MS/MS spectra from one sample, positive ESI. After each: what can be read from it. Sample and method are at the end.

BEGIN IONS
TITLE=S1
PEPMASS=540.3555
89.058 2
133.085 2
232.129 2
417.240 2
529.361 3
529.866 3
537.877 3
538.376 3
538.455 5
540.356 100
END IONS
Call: No confident formula. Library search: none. tR 7.5 min.

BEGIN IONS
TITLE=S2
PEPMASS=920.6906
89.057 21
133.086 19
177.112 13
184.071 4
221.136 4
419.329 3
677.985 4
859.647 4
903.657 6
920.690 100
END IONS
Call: Best ion formula, uncertain: C46H98NO16+. A better scan would help confirm this. tR 7.6 min.

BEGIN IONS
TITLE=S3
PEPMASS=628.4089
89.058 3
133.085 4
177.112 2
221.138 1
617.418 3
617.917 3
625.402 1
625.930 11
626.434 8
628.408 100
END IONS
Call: Best ion formula, uncertain: C30H62NO10S+. A better scan would help confirm this. tR 7.4 min.

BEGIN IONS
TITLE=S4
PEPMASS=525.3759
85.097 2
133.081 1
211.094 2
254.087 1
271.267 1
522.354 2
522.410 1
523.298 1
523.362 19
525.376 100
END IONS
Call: Composition C28H54NaO7+; not identified further. A better scan would help confirm this. tR 7.6 min.

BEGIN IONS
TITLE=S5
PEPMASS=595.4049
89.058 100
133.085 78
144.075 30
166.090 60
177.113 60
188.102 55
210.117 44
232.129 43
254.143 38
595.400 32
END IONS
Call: No confident formula. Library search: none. tR 7.4 min.

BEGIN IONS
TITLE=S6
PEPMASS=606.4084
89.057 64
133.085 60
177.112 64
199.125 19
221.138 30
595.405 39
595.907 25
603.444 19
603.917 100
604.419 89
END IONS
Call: No confident formula. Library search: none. tR 7.4 min.

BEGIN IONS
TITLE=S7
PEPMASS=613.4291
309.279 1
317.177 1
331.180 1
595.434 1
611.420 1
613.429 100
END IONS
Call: Composition C32H62NaO9+; not identified further. A better scan would help confirm this. tR 7.5 min.

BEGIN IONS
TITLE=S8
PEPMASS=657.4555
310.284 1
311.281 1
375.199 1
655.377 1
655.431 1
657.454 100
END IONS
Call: Best ion formula, uncertain: C34H66NaO10+. A better scan would help confirm this. tR 7.5 min.
